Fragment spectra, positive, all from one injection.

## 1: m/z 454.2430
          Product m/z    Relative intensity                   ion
               81.070                   3.8               C6H9+
               89.060                   5.8
              103.039                   3.7             C4H7O3+
              123.117                   3.2              C9H15+
              143.094                   2.9
              150.078                  10.7             C6H8N5+
              150.977                   3.1
              189.057                   3.0
              202.107                   4.2
              224.877                   2.5
              324.672                   3.0
              379.130                   3.3
              454.243                 100.0 C22H33N5NaO4+ (precursor)
Identity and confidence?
C22H33N5NaO4+; most likely C22H33N5O4 as [M+Na]+. No structure assigned. Another ion of the same compound would help confirm this. Retention 534 s.

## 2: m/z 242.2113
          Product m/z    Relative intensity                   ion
               72.045                  16.3 C3H6NO+ (C11H22O lost)
               81.070                   5.6 C6H9+ (C8H19NO2 lost)
               95.086                  13.3 C7H11+ (C7H17NO2 lost)
              182.191                 100.0 C12H24N+ (C2H4O2 lost)
              224.239                   4.3
              242.212                  77.9 C14H28NO2+ (precursor)
Best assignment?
C14H28NO2+; most likely C14H27NO2 as [M+H]+. No structure assigned. Retention 543 s.

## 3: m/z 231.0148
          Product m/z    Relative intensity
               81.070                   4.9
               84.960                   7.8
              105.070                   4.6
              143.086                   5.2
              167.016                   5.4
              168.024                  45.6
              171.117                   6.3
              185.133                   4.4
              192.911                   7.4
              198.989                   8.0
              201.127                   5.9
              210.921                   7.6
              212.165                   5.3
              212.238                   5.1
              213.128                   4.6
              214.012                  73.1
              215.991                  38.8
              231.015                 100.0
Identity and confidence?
Mass differences fit CH4O to 198.989. Ranked ion formulas (unconfirmed): C9H11O3S2+ 0.67. If right, neutral C9H10O3S2, [M+H]+. Under C9H11O3S2+: fragment formulas: 198.989 C8H7O2S2+, 167.016 C8H7O2S+, 105.070 C8H9+, 81.070 C6H9+. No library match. Retention 576 s.

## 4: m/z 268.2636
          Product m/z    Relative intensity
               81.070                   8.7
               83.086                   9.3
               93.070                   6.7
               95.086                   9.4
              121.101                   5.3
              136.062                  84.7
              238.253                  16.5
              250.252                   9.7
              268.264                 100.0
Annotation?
Best ion formula, uncertain: C17H34NO+. Retention 586 s.

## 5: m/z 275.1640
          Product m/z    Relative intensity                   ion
               95.086                   7.7 C7H11+ (C10H12O3 lost)
               97.065                   8.2 C6H9O+ (C11H14O2 lost)
              105.070                   7.2 C8H9+ (C9H14O3 lost)
              107.049                  14.2 C7H7O+ (C10H16O2 lost)
              109.065                   5.6 C7H9O+ (C10H14O2 lost)
              109.101                   9.2 C8H13+ (C9H10O3 lost)
              119.086                   6.0 C9H11+ (C8H12O3 lost)
              121.065                   5.5 C8H9O+ (C9H14O2 lost)
              133.065                  13.6 C9H9O+ (C8H14O2 lost)
              133.101                   5.7 C10H13+ (C7H10O3 lost)
              145.102                   5.7 C11H13+ (C6H10O3 lost)
              147.081                  33.6 C10H11O+ (C7H12O2 lost)
              159.081                  12.6 C11H11O+ (C6H12O2 lost)
              161.096                   5.8 C11H13O+ (C6H10O2 lost)
              173.096                  19.0 C12H13O+ (C5H10O2 lost)
              229.159                  29.5 C16H21O+ (CH2O2 lost)
              257.155                   4.9 C17H21O2+ (H2O lost)
              275.164                 100.0 C17H23O3+ (precursor)
Best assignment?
[M+H]+ of C17H22O3; best candidate, uncertain: Podocarpic acid, CC1(C(=O)O)CCCC2(C)c3cc(O)ccc3CCC12. Retention 629 s.
Candidates for C17H22O3 [M+H]+, with the chance of each: Podocarpic acid, CC1(C(=O)O)CCCC2(C)c3cc(O)ccc3CCC12 (0.53); 13-Hydroxy-8,11,13-podocarpatrien-18-oic acid, CC1(C(=O)O)CCCC2(C)c3ccc(O)cc3CCC12 (0.16); something else (0.31)

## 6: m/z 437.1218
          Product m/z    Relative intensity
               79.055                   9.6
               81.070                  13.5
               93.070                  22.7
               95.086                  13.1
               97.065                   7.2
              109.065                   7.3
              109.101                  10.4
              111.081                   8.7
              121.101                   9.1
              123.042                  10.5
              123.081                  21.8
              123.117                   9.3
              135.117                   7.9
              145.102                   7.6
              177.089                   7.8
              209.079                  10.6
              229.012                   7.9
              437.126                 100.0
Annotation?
Low-mass fragments fit 145.102 C11H13+, 135.117 C10H15+, 123.117 C9H15+, 123.081 C8H11O+, 121.101 C9H13+, 109.101 C8H13+, 109.065 C7H9O+, 97.065 C6H9O+, 95.086 C7H11+, 93.070 C7H9+, 81.070 C6H9+, 79.055 C6H7+. Ranked ion formulas (unconfirmed): C22H22NaO8+ 0.09. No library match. Retention 651 s.

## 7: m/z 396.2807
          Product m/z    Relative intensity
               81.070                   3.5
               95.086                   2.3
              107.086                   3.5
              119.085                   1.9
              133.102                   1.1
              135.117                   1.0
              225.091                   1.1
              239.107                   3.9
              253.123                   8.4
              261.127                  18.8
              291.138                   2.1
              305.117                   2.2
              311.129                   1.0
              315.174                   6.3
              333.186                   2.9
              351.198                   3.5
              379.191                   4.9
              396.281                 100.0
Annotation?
Low-mass fragments fit 135.117 C10H15+, 133.102 C10H13+, 119.085 C9H11+, 107.086 C8H11+, 95.086 C7H11+, 81.070 C6H9+. No confident formula. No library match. Retention 725 s.

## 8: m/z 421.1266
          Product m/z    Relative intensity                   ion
               81.070                   6.2               C6H9+
               95.086                   6.2              C7H11+
              109.101                   3.9              C8H13+
              112.039                   3.0
              119.086                   2.9              C9H11+
              121.102                   3.3              C9H13+
              133.102                   2.8             C10H13+
              140.035                   8.1
              363.084                  11.3 C19H16NaO6+ (C3H6O lost)
              364.093                  65.0
              421.127                 100.0 C22H22NaO7+ (precursor)
Identity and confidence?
Best ion formula, uncertain: C22H22NaO7+. Retention 731 s.
Candidates for C22H22O7 [M+Na]+, with the chance of each: Deoxypodophyllotoxin, COc1cc(C2c3cc4c(cc3CC3COC(=O)C32)OCO4)cc(OC)c1OC (0.36); COc1cc(C=C2Oc3cc(OC(=O)C(C)C)ccc3C2=O)cc(OC)c1OC (0.03); something else (0.61)

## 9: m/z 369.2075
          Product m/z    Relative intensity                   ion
              109.102                   4.3              C8H13+
              121.101                   5.0              C9H13+
              173.097                   4.8 C12H13O+ (C11H16O3 lost)
              191.107                   7.8 C12H15O2+ (C11H14O2 lost)
              201.091                   5.3 C13H13O2+ (C10H16O2 lost)
              203.107                   6.0 C13H15O2+ (C10H14O2 lost)
              213.092                   4.7 C14H13O2+ (C9H16O2 lost)
              219.102                  10.5 C13H15O3+ (C10H14O lost)
              229.087                   8.4 C14H13O3+ (C9H16O lost)
              231.102                   4.9 C14H15O3+ (C9H14O lost)
              232.074                   3.3
              241.123                   3.4 C16H17O2+ (C7H12O2 lost)
              247.097                  43.3 C14H15O4+ (C9H14 lost)
              259.097                  10.0 C15H15O4+ (C8H14 lost)
              287.128                  22.0 C17H19O4+ (C6H10 lost)
              313.144                   3.5 C19H21O4+ (C4H8 lost)
              351.197                   3.5 C23H27O3+ (H2O lost)
              369.207                 100.0 C23H29O4+ (precursor)
Identity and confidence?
Best ion formula, uncertain: C23H29O4+. Retention 738 s.

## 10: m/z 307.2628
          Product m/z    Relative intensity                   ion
               81.070                  99.3               C6H9+
               83.086                  13.3              C6H11+
               93.070                  18.4               C7H9+
               95.086                 100.0              C7H11+
              105.070                  11.6               C8H9+
              107.086                  16.5              C8H11+
              109.101                  54.0 C8H13+ (C12H22O2 lost)
              119.086                  13.7 C9H11+ (C11H24O2 lost)
              121.101                  25.9 C9H13+ (C11H22O2 lost)
              123.117                  28.4 C9H15+ (C11H20O2 lost)
              133.101                  11.8 C10H13+ (C10H22O2 lost)
              135.117                  17.7 C10H15+ (C10H20O2 lost)
              137.133                  12.5 C10H17+ (C10H18O2 lost)
              147.117                  18.2 C11H15+ (C9H20O2 lost)
              161.133                  18.2 C12H17+ (C8H18O2 lost)
              243.211                  28.6 C18H27+ (C2H8O2 lost)
              261.221                  27.9 C18H29O+ (C2H6O lost)
              307.260                  23.3 C20H35O2+ (precursor)
Identity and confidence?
C20H35O2+; most likely C20H34O2 as [M+H]+. No structure assigned. Class: Fatty Acyls. Retention 755 s.

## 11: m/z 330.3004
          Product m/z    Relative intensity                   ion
               71.086                  14.2              C5H11+
               85.102                  10.1              C6H13+
               88.039                   3.1            C3H6NO2+
               96.995                   3.3
              242.285                  37.7 C16H36N+ (C3H4O3 lost)
              312.290                  14.4 C19H38NO2+ (H2O lost)
              330.301                 100.0 C19H40NO3+ (precursor)
What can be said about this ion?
[M+H]+ of C19H39NO3; a weak lead is N-hexadecyl-2,3-dihydroxypropanamide, CCCCCCCCCCCCCCCCNC(=O)C(O)CO or something close to it. Retention 765 s.
Candidates for C19H39NO3 [M+H]+, with the chance of each: N-hexadecyl-2,3-dihydroxypropanamide, CCCCCCCCCCCCCCCCNC(=O)C(O)CO (0.68); something else (0.32)

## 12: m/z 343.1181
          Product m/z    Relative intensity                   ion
               74.060                   2.0
               81.070                   2.9               C6H9+
               83.086                   1.9              C6H11+
               92.071                   2.9
               93.070                   2.6               C7H9+
               95.086                   4.8              C7H11+
              107.086                   3.4              C8H11+
              109.101                   3.1              C8H13+
              119.086                   2.0              C9H11+
              121.102                   3.1              C9H13+
              123.042                   2.0
              133.101                   1.8             C10H13+
              213.055                   2.3 C13H9O3+ (C6H10O3 lost)
              233.044                   1.8 C12H9O5+ (C7H10O lost)
              259.060                   6.5 C14H11O5+ (C5H8O lost)
              287.055                  30.2 C15H11O6+ (C4H8 lost)
              301.070                  12.0 C16H13O6+ (C3H6 lost)
              343.118                 100.0 C19H19O6+ (precursor)
What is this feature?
Best ion formula, uncertain: C19H19O6+. Retention 787 s.
Candidates for C19H18O6 [M+H]+, with the chance of each: 1,4,6-Trihydroxy-5-methoxy-7-prenylxanthone, COc1c(O)c(CC=C(C)C)cc2c(=O)c3c(O)ccc(O)c3oc12 (0.22); COc1cc(O)c2c(=O)c3c(CC=C(C)C)cc(O)c(O)c3oc2c1 (0.05); CC(C)COc1c(-c2ccc(O)cc2)oc2cc(O)cc(O)c2c1=O (0.03); something else (0.70)

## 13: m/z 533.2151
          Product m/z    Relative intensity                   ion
              193.120                   2.2         C10H18NaO2+
              219.100                   1.6         C11H16NaO3+
              349.069                   2.4
              363.085                  38.1 C19H16NaO6+ (C10H18O2 lost)
              364.092                  34.3        C19H17NaO6+•
              533.215                 100.0 C29H34NaO8+ (precursor)
What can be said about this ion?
Best ion formula, uncertain: C29H34NaO8+. Another ion of the same compound would help confirm this. Retention 787 s.

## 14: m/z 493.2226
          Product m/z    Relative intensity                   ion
               81.072                   8.1
               93.071                   5.2
               95.087                   5.6
              107.087                   5.7
              109.066                   5.5
              109.103                   7.8
              151.112                  81.1            C10H15O+
              283.060                   5.4           C16H11O5+
              287.055                  18.3           C15H11O6+
              301.071                   6.7 C16H13O6+ (C13H20O lost)
              339.124                  25.9 C20H19O5+ (C9H14O2 lost)
              341.103                   4.8 C19H17O6+ (C10H16O lost)
              343.118                 100.0 C19H19O6+ (C10H14O lost)
              405.172                  12.0 C25H25O5+ (C4H8O2 lost)
              436.286                   5.4
              437.288                   8.0
              475.212                  47.1 C29H31O6+ (H2O lost)
              493.219                  30.2 C29H33O7+ (precursor)
Which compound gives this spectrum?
Best ion formula, uncertain: C29H33O7+. Retention 787 s.

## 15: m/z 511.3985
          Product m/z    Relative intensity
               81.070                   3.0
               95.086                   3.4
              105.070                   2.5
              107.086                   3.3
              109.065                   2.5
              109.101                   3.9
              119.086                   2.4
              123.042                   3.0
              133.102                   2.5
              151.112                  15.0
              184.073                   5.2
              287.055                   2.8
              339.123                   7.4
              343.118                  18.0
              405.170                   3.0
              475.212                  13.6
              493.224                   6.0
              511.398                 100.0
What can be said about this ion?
Low-mass fragments fit 151.112 C10H15O+, 133.102 C10H13+, 119.086 C9H11+, 109.101 C8H13+, 109.065 C7H9O+, 107.086 C8H11+, 105.070 C8H9+, 95.086 C7H11+, 81.070 C6H9+. No confident formula. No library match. Retention 788 s.

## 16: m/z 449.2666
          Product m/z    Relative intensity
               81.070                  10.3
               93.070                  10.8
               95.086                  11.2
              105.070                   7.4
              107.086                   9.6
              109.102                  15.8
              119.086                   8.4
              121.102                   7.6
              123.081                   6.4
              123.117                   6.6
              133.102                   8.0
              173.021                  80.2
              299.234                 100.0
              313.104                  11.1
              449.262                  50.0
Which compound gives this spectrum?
Low-mass fragments fit 133.102 C10H13+, 123.117 C9H15+, 121.102 C9H13+, 119.086 C9H11+, 109.102 C8H13+, 107.086 C8H11+, 105.070 C8H9+, 95.086 C7H11+, 93.070 C7H9+, 81.070 C6H9+. No confident formula. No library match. Retention 795 s.

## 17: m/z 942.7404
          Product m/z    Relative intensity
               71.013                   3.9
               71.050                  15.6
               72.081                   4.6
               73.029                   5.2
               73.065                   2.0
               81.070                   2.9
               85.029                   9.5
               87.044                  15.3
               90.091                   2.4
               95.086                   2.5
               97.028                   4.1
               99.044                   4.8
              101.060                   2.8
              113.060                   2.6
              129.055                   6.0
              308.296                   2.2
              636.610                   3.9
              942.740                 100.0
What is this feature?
Low-mass fragments fit 113.060 C6H9O2+, 101.060 C5H9O2+, 99.044 C5H7O2+, 95.086 C7H11+, 90.091 C4H12NO+, 87.044 C4H7O2+, 85.029 C4H5O2+, 81.070 C6H9+, 73.065 C4H9O+, 73.029 C3H5O2+, 72.081 C4H10N+, 71.050 C4H7O+, 71.013 C3H3O2+. No confident formula. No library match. Retention 800 s.

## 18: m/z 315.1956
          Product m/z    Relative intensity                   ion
               95.086                   4.6              C7H11+
              121.102                   4.8 C9H13+ (C11H14O3 lost)
              131.086                   7.4 C10H11+ (C10H16O3 lost)
              133.102                   5.0 C10H13+ (C10H14O3 lost)
              145.065                   6.1 C10H9O+ (C10H18O2 lost)
              147.081                  10.3 C10H11O+ (C10H16O2 lost)
              171.080                   9.4 C12H11O+ (C8H16O2 lost)
              187.112                 100.0 C13H15O+ (C7H12O2 lost)
              199.112                   9.4 C14H15O+ (C6H12O2 lost)
              209.133                   5.7 C16H17+ (C4H10O3 lost)
              213.128                   9.0 C15H17O+ (C5H10O2 lost)
              227.144                   8.2 C16H19O+ (C4H8O2 lost)
              251.180                   4.3 C19H23+ (CH2O2 + H2O lost)
              255.211                   4.2
              269.190                  18.8 C19H25O+ (CH2O2 lost)
              315.197                  73.4 C20H27O3+ (precursor)
Identity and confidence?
[M+H]+ of C20H26O3; a weak lead is CC(C)c1ccc2c(c1)C(=O)CC1C(C)(C(=O)O)CCCC21C or something close to it. Class: Prenol lipids. Retention 842 s.
Candidates for C20H26O3 [M+H]+, with the chance of each: CC(C)c1ccc2c(c1)C(=O)CC1C(C)(C(=O)O)CCCC21C (0.48); CC(C)c1ccc2c(c1)C(=O)CC1C(C)(OC=O)CCCC21C (0.08); 12-Oxograndiflorenic acid, C=C1CC23CCC4C(C)(C(=O)O)CCCC4(C)C2=CC(=O)C1C3 (0.06); CC(C)c1ccc2c(c1)CC(=O)C1C(C)(C(=O)O)CCCC21C (0.05); CC(C)c1ccc2c(c1)C(=O)CC1(C)C(C(=O)O)CCCC21C (0.04); something else (0.29)

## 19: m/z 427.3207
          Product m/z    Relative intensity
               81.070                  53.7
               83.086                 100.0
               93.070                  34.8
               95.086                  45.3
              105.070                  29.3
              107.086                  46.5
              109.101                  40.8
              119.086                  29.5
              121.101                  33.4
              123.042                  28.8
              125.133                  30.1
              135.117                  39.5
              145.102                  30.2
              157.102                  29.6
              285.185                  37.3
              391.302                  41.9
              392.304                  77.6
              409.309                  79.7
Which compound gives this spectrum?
Mass differences fit H2O to 409.309. Low-mass fragments fit 157.102 C12H13+, 145.102 C11H13+, 135.117 C10H15+, 125.133 C9H17+, 121.101 C9H13+, 119.086 C9H11+, 109.101 C8H13+, 107.086 C8H11+, 105.070 C8H9+, 95.086 C7H11+, 93.070 C7H9+, 83.086 C6H11+, 81.070 C6H9+. No confident formula. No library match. Retention 847 s.

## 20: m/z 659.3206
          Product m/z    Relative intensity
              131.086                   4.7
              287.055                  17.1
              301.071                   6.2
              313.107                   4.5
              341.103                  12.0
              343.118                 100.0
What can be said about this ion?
Ranked ion formulas (unconfirmed): C39H47O9+ 0.67. If right, neutral C39H46O9, [M+H]+. Under C39H47O9+: fragments: 343.118 C19H19O6+, 341.103 C19H17O6+, 313.107 C18H17O5+, 301.071 C16H13O6+, 287.055 C15H11O6+, 131.086 C10H11+. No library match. Retention 848 s.

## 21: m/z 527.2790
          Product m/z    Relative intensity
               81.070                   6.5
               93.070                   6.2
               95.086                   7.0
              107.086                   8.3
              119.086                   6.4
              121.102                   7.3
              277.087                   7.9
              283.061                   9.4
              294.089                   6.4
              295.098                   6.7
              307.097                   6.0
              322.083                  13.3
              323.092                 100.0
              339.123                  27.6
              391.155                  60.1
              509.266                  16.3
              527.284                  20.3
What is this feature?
Ranked ion formulas (unconfirmed): C34H39O5+ 0.68; C26H43N2O7S+ 0.22; C32H40NaO5+ 0.08. Under C34H39O5+: peaks explained: 391.155 C24H23O5+, 339.123 C20H19O5+, 323.092 C19H15O5+, 307.097 C19H15O4+, 295.098 C18H15O4+, 283.061 C16H11O5+, 277.087 C18H13O3+, 121.102 C9H13+, 119.086 C9H11+, 107.086 C8H11+, 95.086 C7H11+, 93.070 C7H9+, 81.070 C6H9+. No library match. Retention 849 s.

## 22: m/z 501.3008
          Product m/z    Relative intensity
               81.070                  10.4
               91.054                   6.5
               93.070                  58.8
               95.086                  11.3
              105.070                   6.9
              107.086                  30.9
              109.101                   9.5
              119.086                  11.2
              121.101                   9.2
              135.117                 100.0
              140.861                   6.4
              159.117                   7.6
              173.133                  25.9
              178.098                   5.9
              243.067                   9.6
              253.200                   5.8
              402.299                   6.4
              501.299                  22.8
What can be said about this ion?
Ranked ion formulas (unconfirmed): C33H41O4+ 0.74; C25H45N2O6S+ 0.17. Under C33H41O4+: assigned ions: 243.067 C14H11O4+, 173.133 C13H17+, 159.117 C12H15+, 135.117 C10H15+, 121.101 C9H13+, 119.086 C9H11+, 109.101 C8H13+, 107.086 C8H11+, 105.070 C8H9+, 95.086 C7H11+, 93.070 C7H9+, 91.054 C7H7+, 81.070 C6H9+. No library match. Retention 859 s.

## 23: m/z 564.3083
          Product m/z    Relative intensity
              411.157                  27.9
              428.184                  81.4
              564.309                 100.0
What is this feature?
Best ion formula, uncertain: C27H47N3NaO6S+. Retention 874 s.

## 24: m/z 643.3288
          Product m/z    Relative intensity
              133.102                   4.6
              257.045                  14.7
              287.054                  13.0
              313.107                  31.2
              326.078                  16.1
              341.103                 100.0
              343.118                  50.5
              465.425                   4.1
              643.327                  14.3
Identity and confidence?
Ranked ion formulas (unconfirmed): C39H47O8+ 0.13. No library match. Retention 897 s.

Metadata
Organism: Solanum lycopersicum
MS platform: Q Exactive
Preparation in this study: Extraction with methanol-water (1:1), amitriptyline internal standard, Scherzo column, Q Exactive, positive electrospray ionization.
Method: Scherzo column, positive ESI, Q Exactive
Material: Surface
Extract: moist swab (50% ethanol)
Dataset: Tomato Endophyte Positive Mode
Keywords: Tomato, Endophyte
MassIVE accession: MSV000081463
